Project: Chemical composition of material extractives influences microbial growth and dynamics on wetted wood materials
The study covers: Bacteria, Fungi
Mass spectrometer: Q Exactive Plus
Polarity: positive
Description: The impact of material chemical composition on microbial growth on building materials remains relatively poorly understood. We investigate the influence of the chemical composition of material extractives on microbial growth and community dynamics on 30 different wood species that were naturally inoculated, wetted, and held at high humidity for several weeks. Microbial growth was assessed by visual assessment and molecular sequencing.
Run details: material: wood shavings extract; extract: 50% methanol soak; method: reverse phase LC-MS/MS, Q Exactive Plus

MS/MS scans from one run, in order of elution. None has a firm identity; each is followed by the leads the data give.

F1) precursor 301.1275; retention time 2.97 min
peakList = [(69.0334,196,"C4H5O+"),(71.0490,50,"C4H7O+"),(85.0281,27),(123.0438,999,"C7H7O2+"),(135.0438,420,"C8H7O2+"),(137.0596,139,"C8H9O2+"),(149.0594,97,"C9H9O2+"),(151.0748,58,"C9H11O2+"),(153.0545,31),(161.0594,117,"C10H9O2+"),(163.0379,33),(165.0546,36),(167.0709,39),(173.0602,50,"C11H9O2+"),(179.0701,92,"C10H11O3+"),(196.1268,26),(219.0798,29),(237.0908,40),(247.0747,36),(247.0973,31),(265.0857,131),(283.0973,91)]
-> Tentative composition C14H21O7+.

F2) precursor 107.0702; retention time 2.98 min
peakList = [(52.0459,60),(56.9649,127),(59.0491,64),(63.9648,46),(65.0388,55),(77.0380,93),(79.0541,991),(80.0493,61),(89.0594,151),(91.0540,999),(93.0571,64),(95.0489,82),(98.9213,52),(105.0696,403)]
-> Ion formula C4H11O3+; adduct and structure open. A better scan would help confirm this. Much of the strong signal is not assigned to this ion.

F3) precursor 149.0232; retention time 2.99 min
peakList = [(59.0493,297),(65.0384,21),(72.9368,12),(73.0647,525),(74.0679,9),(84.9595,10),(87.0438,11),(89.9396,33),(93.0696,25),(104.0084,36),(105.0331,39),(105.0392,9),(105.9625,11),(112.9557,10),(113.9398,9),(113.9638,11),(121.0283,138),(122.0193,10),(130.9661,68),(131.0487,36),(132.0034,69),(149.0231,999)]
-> Tentative composition C8H5O3+. May be an in-source fragment.

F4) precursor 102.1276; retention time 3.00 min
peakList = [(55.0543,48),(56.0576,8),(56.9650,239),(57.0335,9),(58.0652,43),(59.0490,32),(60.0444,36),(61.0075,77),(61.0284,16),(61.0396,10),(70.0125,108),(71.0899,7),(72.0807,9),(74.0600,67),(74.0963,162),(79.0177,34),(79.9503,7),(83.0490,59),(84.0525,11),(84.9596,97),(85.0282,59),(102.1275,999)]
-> Ion formula C6H16N+; adduct and structure open.

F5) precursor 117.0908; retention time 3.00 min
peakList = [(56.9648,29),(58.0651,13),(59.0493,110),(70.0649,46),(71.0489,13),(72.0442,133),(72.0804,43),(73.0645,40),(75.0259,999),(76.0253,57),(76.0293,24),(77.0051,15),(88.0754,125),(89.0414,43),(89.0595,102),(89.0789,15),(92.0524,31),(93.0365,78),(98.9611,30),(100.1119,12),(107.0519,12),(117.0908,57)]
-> Tentative composition C6H13O2+. A better scan would help confirm this. Much of the strong signal is not assigned to this ion.

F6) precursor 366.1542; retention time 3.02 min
peakList = [(80.0715,12),(88.0753,89),(123.0437,999,"C7H7O2+"),(124.0471,32),(135.0440,187,"C8H7O2+"),(137.0596,13),(161.0594,34),(169.7928,13),(173.0597,22),(237.0906,22),(247.0738,18),(265.0858,59,"C17H13O3+"),(283.0958,538,"C17H15O4+ loss of CH9NO3"),(284.0992,26),(290.0193,15),(295.0949,32)]
-> Likely formula C18H20O7 ([M+NH4]+, ion C18H24NO7+).
Chance of each structure for C18H20O7 [M+NH4]+: 3,3'-bisdemethyltanegool, OCC1C(c2ccc(O)c(O)c2)OCC1C(O)c1ccc(O)c(O)c1, p=0.13; none of these, p=0.87

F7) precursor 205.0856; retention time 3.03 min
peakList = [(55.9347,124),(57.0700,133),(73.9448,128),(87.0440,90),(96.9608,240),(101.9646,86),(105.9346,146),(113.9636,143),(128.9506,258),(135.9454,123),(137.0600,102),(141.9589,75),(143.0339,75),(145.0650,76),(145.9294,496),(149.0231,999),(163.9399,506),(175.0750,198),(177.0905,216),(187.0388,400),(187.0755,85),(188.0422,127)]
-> Tentative composition C12H13O3+. Much of the strong signal is not assigned to this ion.

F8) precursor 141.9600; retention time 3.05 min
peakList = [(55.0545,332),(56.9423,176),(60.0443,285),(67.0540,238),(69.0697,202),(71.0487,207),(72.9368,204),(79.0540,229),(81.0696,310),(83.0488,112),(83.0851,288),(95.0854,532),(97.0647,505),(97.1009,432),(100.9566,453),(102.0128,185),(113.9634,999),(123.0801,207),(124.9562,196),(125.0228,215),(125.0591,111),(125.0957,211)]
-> Not annotated.

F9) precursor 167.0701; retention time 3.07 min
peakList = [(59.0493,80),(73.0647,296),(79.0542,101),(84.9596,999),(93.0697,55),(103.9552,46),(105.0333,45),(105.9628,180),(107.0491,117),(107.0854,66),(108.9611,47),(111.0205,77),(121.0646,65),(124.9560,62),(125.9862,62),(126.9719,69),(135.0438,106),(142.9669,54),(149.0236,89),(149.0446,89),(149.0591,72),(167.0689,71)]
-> Likely formula C9H10O3 ([M+H]+, ion C9H11O3+). Much of the strong signal is not assigned to this ion.

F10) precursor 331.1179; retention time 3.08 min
peakList = [(85.8954,58),(91.0541,999,"C7H7+"),(92.0571,56),(98.9840,606),(123.0438,403,"C7H7O2+"),(135.0443,90,"C8H7O2+"),(137.0595,84,"C8H9O2+"),(149.0234,513,"C8H5O3+"),(149.0596,264,"C9H9O2+"),(151.0387,385,"C8H7O3+"),(151.0753,54,"C9H11O2+"),(169.0854,89,"C9H13O3+"),(173.0579,70),(225.0909,53,"C15H13O2+"),(231.0809,52,"C17H11O+"),(240.9710,53),(248.7503,55),(277.0850,264,"C18H13O3+ loss of 3 H2O"),(283.0954,74,"C17H15O4+ loss of CH4O2")]
-> Likely formula C18H18O6 ([M+H]+, ion C18H19O6+).

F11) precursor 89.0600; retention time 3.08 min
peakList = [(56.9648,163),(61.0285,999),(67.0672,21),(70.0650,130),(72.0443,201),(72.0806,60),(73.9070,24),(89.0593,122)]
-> Neutral losses: C2H4 to 61.0285. Small ions: 61.0285 C2H5O2+.

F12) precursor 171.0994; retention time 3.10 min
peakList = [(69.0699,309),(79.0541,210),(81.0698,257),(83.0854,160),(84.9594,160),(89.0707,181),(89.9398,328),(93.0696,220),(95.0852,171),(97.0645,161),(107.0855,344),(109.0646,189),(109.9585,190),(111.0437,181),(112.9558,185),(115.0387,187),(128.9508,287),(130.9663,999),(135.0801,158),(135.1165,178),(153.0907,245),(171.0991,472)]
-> Small ions: 115.0387 C5H7O3+, 95.0852 C7H11+, 93.0696 C7H9+.

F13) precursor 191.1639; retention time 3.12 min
peakList = [(57.0700,191,"C4H9+"),(59.0493,999,"C3H7O+"),(60.0526,15),(73.0646,114,"C4H9O+"),(84.9594,13),(101.0596,105,"C5H9O2+ loss of C5H14O"),(105.9627,270),(113.9401,44),(119.0491,22),(123.9724,19),(125.9638,40),(126.9721,17),(131.0495,22),(131.0853,16),(131.9509,18),(137.9646,15),(149.0231,18),(149.9518,107),(154.9664,64),(173.0225,16),(173.0960,22),(174.0547,58)]
-> Likely formula C10H22O3 ([M+H]+, ion C10H23O3+). Likely class: Organooxygen compounds.
Chance of each structure for C10H22O3 [M+H]+: 1-(1-butoxypropan-2-yloxy)propan-2-ol, CCCCOCC(C)OCC(C)O, p=0.18; 2-(2-butoxypropoxy)propan-1-ol, CCCCOC(C)COC(C)CO, p=0.05; none of these, p=0.77

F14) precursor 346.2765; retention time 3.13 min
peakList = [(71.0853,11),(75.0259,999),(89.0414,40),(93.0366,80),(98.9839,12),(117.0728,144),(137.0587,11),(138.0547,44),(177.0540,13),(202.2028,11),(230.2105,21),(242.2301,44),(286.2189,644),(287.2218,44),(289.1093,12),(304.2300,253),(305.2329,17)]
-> Neutral losses: C3H6 to 304.2300. Tentative formulas, best first: C19H40NO2S+ (79% of fragment height).

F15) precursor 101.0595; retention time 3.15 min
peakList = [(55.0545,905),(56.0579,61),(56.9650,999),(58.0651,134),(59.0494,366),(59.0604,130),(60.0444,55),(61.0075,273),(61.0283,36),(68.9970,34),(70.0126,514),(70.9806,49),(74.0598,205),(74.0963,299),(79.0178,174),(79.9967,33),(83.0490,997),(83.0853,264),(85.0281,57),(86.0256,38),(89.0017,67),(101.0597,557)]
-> Likely formula C5H8O2 ([M+H]+, ion C5H9O2+).

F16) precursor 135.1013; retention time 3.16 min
peakList = [(59.0493,26),(73.0647,999,"C4H9O+ loss of C2H6O2"),(74.0680,43),(89.0596,207,"C4H9O2+ loss of C2H6O"),(117.0907,28),(118.0317,28)]
-> [M+H]+ of C6H14O3, probably 2-(2-Ethoxyethoxy)ethanol, CCOCCOCCO.
Chance of each structure for C6H14O3 [M+H]+: 2-(2-Ethoxyethoxy)ethanol, CCOCCOCCO, p=0.80; none of these, p=0.20

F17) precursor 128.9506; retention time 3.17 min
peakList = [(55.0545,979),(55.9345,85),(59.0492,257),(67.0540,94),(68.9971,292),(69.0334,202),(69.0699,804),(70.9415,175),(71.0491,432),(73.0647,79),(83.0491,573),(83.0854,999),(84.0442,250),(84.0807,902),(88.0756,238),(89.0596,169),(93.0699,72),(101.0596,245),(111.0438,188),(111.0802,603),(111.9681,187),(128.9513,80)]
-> Unassigned.

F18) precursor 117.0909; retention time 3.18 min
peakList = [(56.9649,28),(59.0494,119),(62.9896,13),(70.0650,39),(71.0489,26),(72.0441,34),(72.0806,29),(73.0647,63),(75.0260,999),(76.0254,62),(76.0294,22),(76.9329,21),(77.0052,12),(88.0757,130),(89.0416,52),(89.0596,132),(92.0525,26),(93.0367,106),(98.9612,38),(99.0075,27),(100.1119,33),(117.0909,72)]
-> Ion formula C6H13O2+; adduct and structure open. A better scan would help confirm this. Much of the strong signal is not assigned to this ion.

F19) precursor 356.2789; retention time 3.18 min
peakList = [(73.0465,35),(75.0259,21),(80.1040,16),(118.0776,165),(133.1009,33),(136.0120,18),(137.0593,19),(159.0802,27),(159.1169,38),(160.1244,84),(161.0957,934,"C11H13O+"),(162.0992,40),(175.1116,78,"C12H15O+"),(176.1196,309),(177.0907,450,"C11H13O2+"),(177.1231,26),(179.8947,23),(198.0355,18),(249.1845,999),(250.1880,90)]
-> Tentative composition C20H38NO4+.

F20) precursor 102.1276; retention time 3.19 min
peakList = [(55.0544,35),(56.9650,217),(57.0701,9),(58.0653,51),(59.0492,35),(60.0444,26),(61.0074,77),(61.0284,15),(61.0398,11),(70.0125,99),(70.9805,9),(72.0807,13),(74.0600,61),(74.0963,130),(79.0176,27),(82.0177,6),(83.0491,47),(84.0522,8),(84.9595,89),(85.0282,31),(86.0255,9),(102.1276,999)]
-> Ion formula C6H16N+; adduct and structure open.

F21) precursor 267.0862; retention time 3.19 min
peakList = [(98.9842,679),(113.9634,321),(175.0754,137,"C11H11O2+ loss of C2H4O4"),(177.0547,282,"C10H9O3+ loss of C3H6O3"),(177.0906,258,"C11H13O2+ loss of C2H2O4"),(180.8424,62),(189.0551,92,"C11H9O3+ loss of C2H6O3"),(190.0617,65),(191.0701,457,"C11H11O3+ loss of C2H4O3"),(194.9734,116),(195.1014,370,"C11H15O3+ loss of C2O3"),(203.0703,377,"C12H11O3+ loss of CH2O2 + H2O"),(207.0645,399,"C11H11O4+ loss of C2H4O2"),(217.9898,999),(219.0654,870,"C12H11O4+ loss of CH4O2"),(220.8443,59),(225.9926,229),(231.0651,389,"C13H11O4+ loss of 2 H2O"),(244.0043,69),(249.0084,237),(249.0758,718,"C13H13O5+ loss of H2O"),(250.0795,73)]
-> Likely formula C13H14O6 ([M+H]+, ion C13H15O6+).

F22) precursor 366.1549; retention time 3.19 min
peakList = [(80.0527,14),(88.0757,89),(123.0439,999,"C7H7O2+"),(124.0474,29),(135.0440,227,"C8H7O2+"),(158.9739,16),(161.0598,22),(173.0597,100,"C11H9O2+"),(174.0658,15),(175.0750,22),(203.0693,14),(207.0650,21),(237.0926,14),(249.0904,13),(264.0351,16),(265.0855,77,"C17H13O3+"),(277.0855,57,"C18H13O3+ loss of H11NO4"),(283.0960,622,"C17H15O4+ loss of CH9NO3"),(284.1003,51),(295.0970,79,"C18H15O4+ loss of H9NO3"),(301.1107,13),(338.3641,15)]
-> Likely formula C18H20O7 ([M+NH4]+, ion C18H24NO7+).
Chance of each structure for C18H20O7 [M+NH4]+: 3,3'-bisdemethyltanegool, OCC1C(c2ccc(O)c(O)c2)OCC1C(O)c1ccc(O)c(O)c1, p=0.13; none of these, p=0.87
